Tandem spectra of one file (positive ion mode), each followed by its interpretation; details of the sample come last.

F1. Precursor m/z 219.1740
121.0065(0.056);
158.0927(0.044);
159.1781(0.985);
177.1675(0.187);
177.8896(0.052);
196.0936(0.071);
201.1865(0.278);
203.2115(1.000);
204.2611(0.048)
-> Ion formula probably C15H23O+. A better scan would help confirm this. Much of the strong signal is not assigned to this ion. It comes off at 14.8 min.

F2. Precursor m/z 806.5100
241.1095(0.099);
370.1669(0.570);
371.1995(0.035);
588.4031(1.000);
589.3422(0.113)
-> Ion formula probably C48H69N3NaO6+. A better scan would help confirm this. It comes off at 14.8 min.
Peak assignments: m/z 589.3422 C37H46N2NaO3+; m/z 370.1669 C24H22N2O2+•
Chance of each structure for C48H69N3O6 [M+Na]+: Irganox 3114, CC(C)(C)c1cc(Cn2c(=O)n(Cc3cc(C(C)(C)C)c(O)c(C(C)(C)C)c3)c(=O)n(Cc3cc(C(C)(C)C)c(O)c(C(C)(C)C)c3)c2=O)cc(C(C)(C)C)c1O, p=0.28; something else, p=0.72

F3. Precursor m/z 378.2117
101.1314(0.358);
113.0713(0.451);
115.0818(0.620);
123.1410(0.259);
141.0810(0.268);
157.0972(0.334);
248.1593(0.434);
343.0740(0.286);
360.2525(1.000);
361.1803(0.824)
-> Fragments with one fitting formula: 157.0972 C7H13N2O2+, 113.0713 C5H9N2O+. Formula: undetermined. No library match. It comes off at 14.9 min.

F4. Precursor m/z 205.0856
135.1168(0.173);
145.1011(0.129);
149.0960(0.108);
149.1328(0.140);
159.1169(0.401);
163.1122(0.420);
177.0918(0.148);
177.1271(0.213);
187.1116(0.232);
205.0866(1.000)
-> Ion formula probably C12H13O3+. A better scan would help confirm this. It comes off at 14.9 min.

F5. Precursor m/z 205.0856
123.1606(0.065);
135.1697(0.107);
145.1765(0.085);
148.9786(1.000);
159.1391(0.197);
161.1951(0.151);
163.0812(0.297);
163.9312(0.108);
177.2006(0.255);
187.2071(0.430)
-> Ion formula probably C12H13O3+. A better scan would help confirm this. Much of the strong signal is not assigned to this ion. It comes off at 14.9 min.

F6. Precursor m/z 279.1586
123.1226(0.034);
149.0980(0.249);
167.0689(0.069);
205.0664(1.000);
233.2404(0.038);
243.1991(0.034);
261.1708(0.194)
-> Ion formula C16H23O4+; adduct and structure open. A better scan would help confirm this. Much of the strong signal is not assigned to this ion. It comes off at 14.9 min.

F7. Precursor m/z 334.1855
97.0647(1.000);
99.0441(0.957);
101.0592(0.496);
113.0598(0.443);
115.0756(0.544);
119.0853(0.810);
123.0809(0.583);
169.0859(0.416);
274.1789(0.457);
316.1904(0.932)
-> Ion formula probably C15H28NO7+. The call may need more than this one scan. It comes off at 15.0 min.
Peak assignments: m/z 169.0859 C9H13O3+; m/z 123.0809 C8H11O+; m/z 119.0853 C9H11+; m/z 115.0756 C6H11O2+; m/z 113.0598 C6H9O2+; m/z 101.0592 C5H9O2+; m/z 99.0441 C5H7O2+; m/z 97.0647 C6H9O+

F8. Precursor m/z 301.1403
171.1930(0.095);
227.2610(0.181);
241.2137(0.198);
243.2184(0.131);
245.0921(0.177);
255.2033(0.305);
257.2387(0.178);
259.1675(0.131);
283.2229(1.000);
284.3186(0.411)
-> Ion formula probably C16H22NaO4+. A better scan would help confirm this. Much of the strong signal is not assigned to this ion. It comes off at 15.2 min.

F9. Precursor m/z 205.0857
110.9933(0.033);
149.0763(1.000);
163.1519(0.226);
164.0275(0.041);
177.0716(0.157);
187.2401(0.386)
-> Ion formula probably C12H13O3+. Much of the strong signal is not assigned to this ion. It comes off at 15.2 min.

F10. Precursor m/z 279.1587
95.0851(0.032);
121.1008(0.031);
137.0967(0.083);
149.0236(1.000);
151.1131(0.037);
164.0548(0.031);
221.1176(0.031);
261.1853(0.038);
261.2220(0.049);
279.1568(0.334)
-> C16H23O4+; most likely C16H22O4 as [M+H]+. No structure assigned. Likely class: Benzene and substituted derivatives. A better scan would help confirm this. It comes off at 15.2 min.
Peak assignments: m/z 279.1568 C16H23O4+ precursor; m/z 149.0236 C8H5O3+; m/z 137.0967 C9H13O+
Chance of each structure for C16H22O4 [M+H]+: Dibutyl phthalate, CCCCOC(=O)c1ccccc1C(=O)OCCCC, p=0.30; Diisobutyl phthalate, CC(C)COC(=O)c1ccccc1C(=O)OCC(C)C, p=0.06; MEHP, CCCCC(CC)COC(=O)c1ccccc1C(=O)O, p=0.05; Octyl hydrogen phthalate, CCCCCCCCOC(=O)c1ccccc1C(=O)O, p=0.05; something else, p=0.54

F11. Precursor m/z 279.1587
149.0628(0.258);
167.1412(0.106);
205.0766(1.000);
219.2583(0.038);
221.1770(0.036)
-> Ion formula C16H23O4+; adduct and structure open. A better scan would help confirm this. Much of the strong signal is not assigned to this ion. It comes off at 15.3 min.

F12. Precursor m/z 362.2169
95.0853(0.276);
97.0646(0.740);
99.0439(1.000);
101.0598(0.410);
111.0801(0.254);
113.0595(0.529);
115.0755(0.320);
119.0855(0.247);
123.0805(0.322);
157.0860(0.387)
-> Ion formula probably C17H32NO7+. It comes off at 15.3 min.
Peak assignments: m/z 157.0860 C8H13O3+; m/z 123.0805 C8H11O+; m/z 119.0855 C9H11+; m/z 115.0755 C6H11O2+; m/z 113.0595 C6H9O2+; m/z 111.0801 C7H11O+; m/z 101.0598 C5H9O2+; m/z 99.0439 C5H7O2+; m/z 97.0646 C6H9O+; m/z 95.0853 C7H11+

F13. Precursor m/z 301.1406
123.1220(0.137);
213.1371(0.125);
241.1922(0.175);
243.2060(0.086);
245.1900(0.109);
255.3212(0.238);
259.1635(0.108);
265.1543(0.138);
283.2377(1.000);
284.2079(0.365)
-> Ion formula C16H22NaO4+; adduct and structure open. This ion alone may not settle the call. Much of the strong signal is not assigned to this ion. It comes off at 15.4 min.

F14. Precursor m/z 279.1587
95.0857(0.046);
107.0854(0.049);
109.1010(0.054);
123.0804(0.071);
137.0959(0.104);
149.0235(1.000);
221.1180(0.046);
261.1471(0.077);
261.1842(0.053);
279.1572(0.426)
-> C16H23O4+; most likely C16H22O4 as [M+H]+. No structure assigned. Likely class: Benzene and substituted derivatives. It comes off at 15.4 min.
Peak assignments: m/z 279.1572 C16H23O4+ precursor; m/z 221.1180 C13H17O3+ (loss of C3H6O); m/z 149.0235 C8H5O3+; m/z 137.0959 C9H13O+; m/z 123.0804 C8H11O+; m/z 109.1010 C8H13+; m/z 107.0854 C8H11+; m/z 95.0857 C7H11+
Chance of each structure for C16H22O4 [M+H]+: Dibutyl phthalate, CCCCOC(=O)c1ccccc1C(=O)OCCCC, p=0.30; Diisobutyl phthalate, CC(C)COC(=O)c1ccccc1C(=O)OCC(C)C, p=0.07; MEHP, CCCCC(CC)COC(=O)c1ccccc1C(=O)O, p=0.05; something else, p=0.58

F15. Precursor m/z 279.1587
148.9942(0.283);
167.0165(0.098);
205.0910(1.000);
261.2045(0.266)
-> Ion formula probably C16H23O4+. Much of the strong signal is not assigned to this ion. It comes off at 15.4 min.

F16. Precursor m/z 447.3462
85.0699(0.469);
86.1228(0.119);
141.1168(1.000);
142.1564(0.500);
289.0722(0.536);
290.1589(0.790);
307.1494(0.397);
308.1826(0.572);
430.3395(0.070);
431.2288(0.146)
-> Ion formula probably C28H47O4+. A better scan would help confirm this. Much of the strong signal is not assigned to this ion. It comes off at 15.4 min.

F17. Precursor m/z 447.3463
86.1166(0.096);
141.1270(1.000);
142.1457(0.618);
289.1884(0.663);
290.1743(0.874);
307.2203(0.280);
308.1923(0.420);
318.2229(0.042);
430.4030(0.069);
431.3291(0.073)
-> Ion formula probably C28H47O4+. Much of the strong signal is not assigned to this ion. It comes off at 15.6 min.

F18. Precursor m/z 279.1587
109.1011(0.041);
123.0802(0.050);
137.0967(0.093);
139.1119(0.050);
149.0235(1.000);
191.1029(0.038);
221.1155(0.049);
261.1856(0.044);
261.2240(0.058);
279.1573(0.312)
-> C16H23O4+; most likely C16H22O4 as [M+H]+. No structure assigned. It comes off at 15.6 min.
Peak assignments: m/z 279.1573 C16H23O4+ precursor; m/z 149.0235 C8H5O3+; m/z 139.1119 C9H15O+; m/z 137.0967 C9H13O+; m/z 123.0802 C8H11O+; m/z 109.1011 C8H13+
Chance of each structure for C16H22O4 [M+H]+: Dibutyl phthalate, CCCCOC(=O)c1ccccc1C(=O)OCCCC, p=0.30; Diisobutyl phthalate, CC(C)COC(=O)c1ccccc1C(=O)OCC(C)C, p=0.07; MEHP, CCCCC(CC)COC(=O)c1ccccc1C(=O)O, p=0.05; something else, p=0.58

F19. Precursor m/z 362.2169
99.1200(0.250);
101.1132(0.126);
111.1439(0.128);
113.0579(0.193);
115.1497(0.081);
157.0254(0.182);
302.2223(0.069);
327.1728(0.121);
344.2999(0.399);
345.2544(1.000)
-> Ion formula C17H32NO7+; adduct and structure open. A better scan would help confirm this. Much of the strong signal is not assigned to this ion. It comes off at 15.7 min.

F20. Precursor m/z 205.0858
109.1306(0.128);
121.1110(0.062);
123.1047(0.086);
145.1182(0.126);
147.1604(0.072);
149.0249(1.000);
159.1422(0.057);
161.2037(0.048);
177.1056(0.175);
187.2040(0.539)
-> Ion formula C12H13O3+; adduct and structure open. Possibly formed in the source. Much of the strong signal is not assigned to this ion. It comes off at 15.7 min.

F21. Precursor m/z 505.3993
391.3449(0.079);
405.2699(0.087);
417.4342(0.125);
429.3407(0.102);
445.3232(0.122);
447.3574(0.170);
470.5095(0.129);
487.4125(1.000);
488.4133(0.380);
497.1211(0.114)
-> Ion formula probably C30H53N2O4+. A better scan would help confirm this. Much of the strong signal is not assigned to this ion. It comes off at 15.7 min.

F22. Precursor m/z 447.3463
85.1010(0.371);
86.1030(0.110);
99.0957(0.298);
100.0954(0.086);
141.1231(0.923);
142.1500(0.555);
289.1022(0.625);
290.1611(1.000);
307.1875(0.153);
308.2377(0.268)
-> Ion formula probably C28H47O4+. A better scan would help confirm this. Much of the strong signal is not assigned to this ion. It comes off at 15.8 min.

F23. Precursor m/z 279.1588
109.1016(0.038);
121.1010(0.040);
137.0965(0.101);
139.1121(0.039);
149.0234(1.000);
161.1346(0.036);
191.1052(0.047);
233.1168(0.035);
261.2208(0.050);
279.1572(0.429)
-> C16H23O4+; most likely C16H22O4 as [M+H]+. No structure assigned. Likely class: Benzene and substituted derivatives. It comes off at 15.8 min.
Peak assignments: m/z 279.1572 C16H23O4+ precursor; m/z 149.0234 C8H5O3+; m/z 137.0965 C9H13O+; m/z 121.1010 C9H13+
Chance of each structure for C16H22O4 [M+H]+: Dibutyl phthalate, CCCCOC(=O)c1ccccc1C(=O)OCCCC, p=0.30; Diisobutyl phthalate, CC(C)COC(=O)c1ccccc1C(=O)OCC(C)C, p=0.07; MEHP, CCCCC(CC)COC(=O)c1ccccc1C(=O)O, p=0.05; something else, p=0.58

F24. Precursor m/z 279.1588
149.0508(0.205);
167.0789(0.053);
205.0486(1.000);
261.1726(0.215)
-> Ion formula C16H23O4+; adduct and structure open. A better scan would help confirm this. Much of the strong signal is not assigned to this ion. It comes off at 15.8 min.

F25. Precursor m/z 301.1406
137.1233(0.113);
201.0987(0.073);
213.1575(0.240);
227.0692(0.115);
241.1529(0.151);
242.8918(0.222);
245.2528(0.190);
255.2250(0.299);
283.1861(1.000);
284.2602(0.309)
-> Ion formula probably C16H22NaO4+. This ion alone may not settle the call. Much of the strong signal is not assigned to this ion. It comes off at 15.8 min.

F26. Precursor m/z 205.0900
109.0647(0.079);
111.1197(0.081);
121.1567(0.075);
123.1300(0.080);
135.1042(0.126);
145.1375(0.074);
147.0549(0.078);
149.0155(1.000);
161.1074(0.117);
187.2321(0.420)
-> Formula: undetermined. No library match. It comes off at 15.9 min.

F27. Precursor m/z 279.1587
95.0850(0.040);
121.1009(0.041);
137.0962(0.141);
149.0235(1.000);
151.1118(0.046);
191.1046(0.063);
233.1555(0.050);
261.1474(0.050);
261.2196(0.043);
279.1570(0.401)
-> C16H23O4+; most likely C16H22O4 as [M+H]+. No structure assigned. Likely class: Benzene and substituted derivatives. It comes off at 16.0 min.
Peak assignments: m/z 279.1570 C16H23O4+ precursor; m/z 151.1118 C10H15O+; m/z 149.0235 C8H5O3+; m/z 137.0962 C9H13O+; m/z 121.1009 C9H13+; m/z 95.0850 C7H11+
Chance of each structure for C16H22O4 [M+H]+: Dibutyl phthalate, CCCCOC(=O)c1ccccc1C(=O)OCCCC, p=0.13; Diisobutyl phthalate, CC(C)COC(=O)c1ccccc1C(=O)OCC(C)C, p=0.06; Octyl hydrogen phthalate, CCCCCCCCOC(=O)c1ccccc1C(=O)O, p=0.05; something else, p=0.76

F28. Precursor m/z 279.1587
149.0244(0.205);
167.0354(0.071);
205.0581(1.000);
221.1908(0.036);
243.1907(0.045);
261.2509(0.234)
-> Ion formula C16H23O4+; adduct and structure open. A better scan would help confirm this. Much of the strong signal is not assigned to this ion. It comes off at 16.0 min.

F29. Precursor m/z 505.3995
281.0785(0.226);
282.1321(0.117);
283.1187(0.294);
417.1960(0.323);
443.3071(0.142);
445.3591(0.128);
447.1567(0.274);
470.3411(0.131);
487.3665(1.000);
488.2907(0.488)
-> Ion formula probably C30H53N2O4+. A better scan would help confirm this. Much of the strong signal is not assigned to this ion. It comes off at 16.1 min.

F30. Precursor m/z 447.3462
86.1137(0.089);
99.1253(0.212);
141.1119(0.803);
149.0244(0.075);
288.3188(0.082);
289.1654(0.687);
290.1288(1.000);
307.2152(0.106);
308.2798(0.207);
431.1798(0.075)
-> Ion formula probably C28H47O4+. A better scan would help confirm this. Much of the strong signal is not assigned to this ion. It comes off at 16.1 min.

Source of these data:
Species: Homo sapiens
Acquired on: LTQ Orbitrap Velos
Preparation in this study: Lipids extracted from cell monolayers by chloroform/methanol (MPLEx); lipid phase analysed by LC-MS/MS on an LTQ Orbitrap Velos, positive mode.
Run details: method: lipidomics LC-MS/MS positive mode, LTQ Orbitrap Velos; treatment: Ebola virus infection; extract: chloroform/methanol lipid phase (MPLEx); material: hepatocarcinoma cell line cells; time: 24 h
Title: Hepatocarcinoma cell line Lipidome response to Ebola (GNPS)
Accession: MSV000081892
